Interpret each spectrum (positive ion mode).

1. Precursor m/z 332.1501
strong (>30%): 149.0594 [C9H9O2+]
medium (5-30%): 77.0050 83.0847 [C6H11+] 93.0693 [C7H9+] 105.0319 106.0392 113.0758 123.1148 130.8905 135.0445 [C8H7O2+] 135.0781 139.0336 149.0360 150.0600 166.0946 176.0280 178.9853 179.0669 189.1190 217.1694 236.9165 245.1356 245.1886 246.9270 259.1480 289.1743 293.0012 295.1105
Ion formula probably C18H22NO5+. A better scan would help confirm this. (p = 0.84). Retention time: 5.4 min.

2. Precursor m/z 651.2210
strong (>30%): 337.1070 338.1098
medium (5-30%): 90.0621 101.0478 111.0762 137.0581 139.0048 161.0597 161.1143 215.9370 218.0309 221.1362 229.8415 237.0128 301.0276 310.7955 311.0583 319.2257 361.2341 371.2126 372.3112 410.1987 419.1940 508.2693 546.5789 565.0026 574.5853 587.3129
Ion formula probably C36H36NaO10+. A better scan would help confirm this. Retention time: 5.4 min.

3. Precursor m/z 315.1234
strong (>30%): 149.0598 [C9H9O2+]
medium (5-30%): 105.0319 121.1009 [C9H13+] 150.0641
weak (<5%): 77.0371 81.0697 85.9605 95.0474 99.0639 109.0627 126.9845 209.0152 221.1864 239.2230 277.2190 297.9532 313.1400
[M+H]+ of C18H18O5; a weak lead is Diethylene glycol dibenzoate, O=C(OCCOCCOC(=O)c1ccccc1)c1ccccc1 or something close to it. (p = 0.57). Retention time: 5.5 min.
Ranked candidates for C18H18O5 [M+H]+: 43% Diethylene glycol dibenzoate, O=C(OCCOCCOC(=O)c1ccccc1)c1ccccc1; 57% not listed

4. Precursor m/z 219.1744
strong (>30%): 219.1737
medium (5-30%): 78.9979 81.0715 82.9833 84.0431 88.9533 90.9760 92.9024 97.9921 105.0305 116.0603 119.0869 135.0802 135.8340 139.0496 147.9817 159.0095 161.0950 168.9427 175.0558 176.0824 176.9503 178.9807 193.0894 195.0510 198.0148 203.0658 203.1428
Ion formula probably C15H23O+. A better scan would help confirm this. Much of the strong signal is not assigned to this ion. Retention time: 5.5 min.

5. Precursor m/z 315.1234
strong (>30%): 149.0602 [C9H9O2+]
medium (5-30%): 95.0490 [C6H7O+] 105.0329 [C7H5O+] 150.0665 155.1459 170.1685
weak (<5%): 83.0846 95.0862 99.1128 123.1184 127.0113 129.0905 133.1049 140.0112 157.9685 163.1340 184.8492 188.0665 193.0372 197.0574 207.0293 [C10H7O5+] 217.1918 223.0592 [C11H11O5+] 227.0575 264.9839 285.1731 295.1663 297.2414
[M+H]+ of C18H18O5; a weak lead is Diethylene glycol dibenzoate, O=C(OCCOCCOC(=O)c1ccccc1)c1ccccc1 or something close to it. (p = 0.57). Retention time: 5.5 min.
Ranked candidates for C18H18O5 [M+H]+: 43% Diethylene glycol dibenzoate, O=C(OCCOCCOC(=O)c1ccccc1)c1ccccc1; 57% not listed

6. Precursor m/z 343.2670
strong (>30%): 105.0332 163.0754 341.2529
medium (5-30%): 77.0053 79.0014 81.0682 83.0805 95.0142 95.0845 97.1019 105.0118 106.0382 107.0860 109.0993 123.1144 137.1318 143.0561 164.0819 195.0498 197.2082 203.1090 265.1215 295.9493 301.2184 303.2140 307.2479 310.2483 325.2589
Mass differences fit C3H6 to 301.2184. Low-mass fragments fit 107.0860 C8H11+, 97.1019 C7H13+. Ranked ion formulas (unconfirmed): C20H39O2S+, score 0.13. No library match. Retention time: 5.5 min.

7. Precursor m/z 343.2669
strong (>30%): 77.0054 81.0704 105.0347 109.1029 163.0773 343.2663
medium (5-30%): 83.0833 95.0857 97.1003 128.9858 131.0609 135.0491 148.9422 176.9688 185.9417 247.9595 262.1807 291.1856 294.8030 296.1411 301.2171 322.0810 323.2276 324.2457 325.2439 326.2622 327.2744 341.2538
Low-mass fragments fit 97.1003 C7H13+, 95.0857 C7H11+, 81.0704 C6H9+. Formula: undetermined. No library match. Retention time: 5.5 min.

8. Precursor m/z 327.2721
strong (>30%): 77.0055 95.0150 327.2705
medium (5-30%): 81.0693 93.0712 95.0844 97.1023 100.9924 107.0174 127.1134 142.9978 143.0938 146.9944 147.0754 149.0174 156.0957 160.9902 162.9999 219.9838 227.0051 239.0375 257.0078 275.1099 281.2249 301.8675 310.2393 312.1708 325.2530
Low-mass fragments fit 97.1023 C7H13+, 93.0712 C7H9+. Formula: undetermined. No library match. Retention time: 5.6 min.

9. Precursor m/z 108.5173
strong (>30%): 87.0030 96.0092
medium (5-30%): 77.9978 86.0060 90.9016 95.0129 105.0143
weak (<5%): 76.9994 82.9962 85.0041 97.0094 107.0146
Formula: undetermined. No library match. Retention time: 5.6 min.

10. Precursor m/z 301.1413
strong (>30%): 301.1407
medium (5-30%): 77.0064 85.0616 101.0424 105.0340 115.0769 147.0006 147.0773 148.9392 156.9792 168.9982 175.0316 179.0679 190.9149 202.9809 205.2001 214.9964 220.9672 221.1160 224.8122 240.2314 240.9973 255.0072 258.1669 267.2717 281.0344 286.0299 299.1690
Ion formula probably C16H22NaO4+. A better scan would help confirm this. Much of the strong signal is not assigned to this ion. Retention time: 5.7 min.

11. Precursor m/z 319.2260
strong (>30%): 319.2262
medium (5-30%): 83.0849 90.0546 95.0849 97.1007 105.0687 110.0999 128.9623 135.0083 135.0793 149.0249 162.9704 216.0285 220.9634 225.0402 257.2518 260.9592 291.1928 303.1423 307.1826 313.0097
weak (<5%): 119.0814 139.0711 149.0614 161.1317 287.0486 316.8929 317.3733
Ion formula probably C20H31O3+. A better scan would help confirm this. Retention time: 5.7 min.

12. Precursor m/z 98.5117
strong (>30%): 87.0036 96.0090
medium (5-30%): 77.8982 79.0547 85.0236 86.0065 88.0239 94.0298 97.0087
Formula: undetermined. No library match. Retention time: 5.7 min.

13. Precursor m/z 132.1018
strong (>30%): 86.0956 [C5H12N+] 132.1003
medium (5-30%): 90.9474 113.9608
weak (<5%): 78.9972 88.0026 90.9032 92.9026 108.9152 120.0246
Ion C6H14NO2+, likely [M+H]+ of C6H13NO2; structure open. A better scan would help confirm this. (p = 0.91). Retention time: 5.7 min.
Ranked candidates for C6H13NO2 [M+H]+: 24% Leucine, CC(C)CC(N)C(=O)O; 76% not listed

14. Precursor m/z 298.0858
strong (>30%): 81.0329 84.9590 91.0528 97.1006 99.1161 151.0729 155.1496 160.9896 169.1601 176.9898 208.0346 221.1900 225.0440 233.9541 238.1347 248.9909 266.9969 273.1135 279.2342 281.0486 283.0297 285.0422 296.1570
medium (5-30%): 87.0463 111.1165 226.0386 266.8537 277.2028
Low-mass fragments fit 111.1165 C8H15+, 97.1006 C7H13+. Formula: undetermined. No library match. Retention time: 5.7 min.

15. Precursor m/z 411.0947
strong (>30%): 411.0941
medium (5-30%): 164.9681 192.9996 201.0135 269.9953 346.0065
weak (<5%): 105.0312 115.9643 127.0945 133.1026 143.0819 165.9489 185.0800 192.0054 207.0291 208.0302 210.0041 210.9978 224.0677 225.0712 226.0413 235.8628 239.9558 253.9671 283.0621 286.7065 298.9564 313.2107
Ion formula probably C20H15F3N2NaO3+. This ion alone may not settle the call. Retention time: 5.7 min.

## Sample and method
Acquired on: maXis
Sample metadata: run type: blank
Dataset: CMI - UVA Fecal Metabolomics 10.11.2018
